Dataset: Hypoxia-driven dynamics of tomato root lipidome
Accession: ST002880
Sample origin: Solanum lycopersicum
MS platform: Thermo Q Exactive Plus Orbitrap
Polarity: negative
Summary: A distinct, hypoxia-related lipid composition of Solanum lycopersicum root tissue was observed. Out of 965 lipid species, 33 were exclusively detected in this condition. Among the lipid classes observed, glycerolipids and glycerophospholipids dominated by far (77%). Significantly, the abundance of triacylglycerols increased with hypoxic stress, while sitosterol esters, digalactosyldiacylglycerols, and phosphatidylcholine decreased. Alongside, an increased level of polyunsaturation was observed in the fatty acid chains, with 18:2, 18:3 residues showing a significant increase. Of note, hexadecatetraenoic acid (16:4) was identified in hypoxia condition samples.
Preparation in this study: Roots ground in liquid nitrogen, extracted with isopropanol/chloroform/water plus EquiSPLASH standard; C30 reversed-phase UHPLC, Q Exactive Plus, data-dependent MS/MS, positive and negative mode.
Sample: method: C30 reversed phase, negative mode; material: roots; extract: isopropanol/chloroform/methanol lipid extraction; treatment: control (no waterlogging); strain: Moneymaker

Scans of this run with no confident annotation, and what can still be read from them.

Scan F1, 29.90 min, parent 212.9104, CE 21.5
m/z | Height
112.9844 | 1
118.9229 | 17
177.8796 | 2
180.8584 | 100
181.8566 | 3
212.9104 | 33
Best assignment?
Likely inorganic or metal-containing ion. Confidence 0.80. The spectrum may be mixed.

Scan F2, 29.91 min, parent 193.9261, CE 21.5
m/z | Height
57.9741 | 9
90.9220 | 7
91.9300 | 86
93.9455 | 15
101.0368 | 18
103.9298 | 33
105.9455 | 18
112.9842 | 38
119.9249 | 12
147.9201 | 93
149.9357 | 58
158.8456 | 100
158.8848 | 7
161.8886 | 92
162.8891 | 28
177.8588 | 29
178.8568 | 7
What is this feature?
Likely inorganic or metal-containing ion. Confidence 0.80. The spectrum may be mixed.

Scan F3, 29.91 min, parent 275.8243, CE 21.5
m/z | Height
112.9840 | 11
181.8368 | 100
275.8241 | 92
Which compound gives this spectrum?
Likely inorganic or metal-containing ion. A better scan would help confirm this. Confidence 0.78.

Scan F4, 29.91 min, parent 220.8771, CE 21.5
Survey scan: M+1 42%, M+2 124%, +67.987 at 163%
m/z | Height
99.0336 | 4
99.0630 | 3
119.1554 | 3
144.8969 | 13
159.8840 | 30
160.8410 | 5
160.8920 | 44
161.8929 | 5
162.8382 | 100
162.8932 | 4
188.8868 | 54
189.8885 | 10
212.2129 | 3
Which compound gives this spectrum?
Likely inorganic or metal-containing ion. Confidence 0.80.

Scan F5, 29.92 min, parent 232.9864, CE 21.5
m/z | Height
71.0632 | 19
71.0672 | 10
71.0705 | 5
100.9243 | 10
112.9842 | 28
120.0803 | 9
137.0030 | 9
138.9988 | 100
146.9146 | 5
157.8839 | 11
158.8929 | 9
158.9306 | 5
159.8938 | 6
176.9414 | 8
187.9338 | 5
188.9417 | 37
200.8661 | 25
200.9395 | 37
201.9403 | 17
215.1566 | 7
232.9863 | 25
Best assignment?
Likely inorganic or metal-containing ion. Confidence 0.80. The spectrum may be mixed.

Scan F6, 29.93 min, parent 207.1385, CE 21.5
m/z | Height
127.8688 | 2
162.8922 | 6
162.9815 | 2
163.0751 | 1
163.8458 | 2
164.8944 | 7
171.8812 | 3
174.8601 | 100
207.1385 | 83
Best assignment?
The ion is C13H19O2-. May be an in-source fragment. The spectrum may be mixed.

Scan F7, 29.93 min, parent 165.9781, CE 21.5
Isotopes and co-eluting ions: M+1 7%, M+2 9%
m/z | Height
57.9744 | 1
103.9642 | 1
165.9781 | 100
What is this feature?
Likely inorganic or metal-containing ion. A better scan would help confirm this. Confidence 0.78.

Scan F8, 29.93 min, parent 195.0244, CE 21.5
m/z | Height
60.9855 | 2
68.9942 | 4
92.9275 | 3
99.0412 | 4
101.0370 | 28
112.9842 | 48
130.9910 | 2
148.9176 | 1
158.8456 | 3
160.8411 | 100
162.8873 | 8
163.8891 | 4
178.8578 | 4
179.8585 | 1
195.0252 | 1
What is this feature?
Likely inorganic or metal-containing ion. Confidence 0.80. The spectrum may be mixed.

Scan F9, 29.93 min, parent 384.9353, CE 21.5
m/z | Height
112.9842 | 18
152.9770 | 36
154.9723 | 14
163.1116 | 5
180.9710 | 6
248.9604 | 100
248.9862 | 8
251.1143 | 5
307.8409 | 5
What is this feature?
Likely inorganic or metal-containing ion. Confidence 0.80. The spectrum may be mixed.

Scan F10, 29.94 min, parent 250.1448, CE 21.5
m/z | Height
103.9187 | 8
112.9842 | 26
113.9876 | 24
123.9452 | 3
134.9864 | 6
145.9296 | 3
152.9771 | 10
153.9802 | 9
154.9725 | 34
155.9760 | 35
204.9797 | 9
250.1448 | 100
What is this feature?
Likely inorganic or metal-containing ion. Confidence 0.80. The spectrum may be mixed.

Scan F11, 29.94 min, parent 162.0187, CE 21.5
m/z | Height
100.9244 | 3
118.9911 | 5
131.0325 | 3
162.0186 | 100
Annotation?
Likely inorganic or metal-containing ion. A better scan would help confirm this. Confidence 0.78.

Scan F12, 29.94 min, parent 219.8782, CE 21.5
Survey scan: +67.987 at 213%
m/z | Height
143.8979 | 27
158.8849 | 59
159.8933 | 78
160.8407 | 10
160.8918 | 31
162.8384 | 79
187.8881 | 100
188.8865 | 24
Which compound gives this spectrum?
Likely inorganic or metal-containing ion. Confidence 0.80.

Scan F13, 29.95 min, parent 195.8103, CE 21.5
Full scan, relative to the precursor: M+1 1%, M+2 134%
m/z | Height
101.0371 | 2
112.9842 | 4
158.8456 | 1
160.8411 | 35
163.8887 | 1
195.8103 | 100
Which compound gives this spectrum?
Likely inorganic or metal-containing ion. Confidence 0.80.

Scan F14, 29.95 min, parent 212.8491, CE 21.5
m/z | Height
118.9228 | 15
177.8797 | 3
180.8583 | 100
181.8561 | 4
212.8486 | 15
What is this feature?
Likely inorganic or metal-containing ion. Confidence 0.80.

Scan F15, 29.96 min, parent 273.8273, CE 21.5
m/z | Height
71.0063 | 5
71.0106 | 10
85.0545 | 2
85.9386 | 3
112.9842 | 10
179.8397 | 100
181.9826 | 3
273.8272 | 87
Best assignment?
Likely inorganic or metal-containing ion. Confidence 0.80.

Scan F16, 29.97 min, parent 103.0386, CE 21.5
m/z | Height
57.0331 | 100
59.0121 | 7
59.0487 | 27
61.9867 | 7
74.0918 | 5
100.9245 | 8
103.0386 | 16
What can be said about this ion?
Precursor loses CO2 to 59.0487, CH2O2 to 57.0331. No confident formula. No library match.

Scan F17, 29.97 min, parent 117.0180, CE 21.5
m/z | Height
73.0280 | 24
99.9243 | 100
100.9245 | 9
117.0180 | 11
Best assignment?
Likely inorganic or metal-containing ion. Confidence 0.80. The spectrum may be mixed.

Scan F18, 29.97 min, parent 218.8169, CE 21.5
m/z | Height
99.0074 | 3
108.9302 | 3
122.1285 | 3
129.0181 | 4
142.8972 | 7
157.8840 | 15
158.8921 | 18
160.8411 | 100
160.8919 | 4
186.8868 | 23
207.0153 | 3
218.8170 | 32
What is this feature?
Likely inorganic or metal-containing ion. Confidence 0.80.

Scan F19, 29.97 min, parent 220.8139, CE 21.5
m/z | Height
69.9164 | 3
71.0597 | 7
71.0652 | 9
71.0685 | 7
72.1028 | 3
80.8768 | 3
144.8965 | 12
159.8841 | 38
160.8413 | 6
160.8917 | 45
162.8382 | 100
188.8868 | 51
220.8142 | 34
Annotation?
Likely inorganic or metal-containing ion. Confidence 0.80. The spectrum may be mixed.
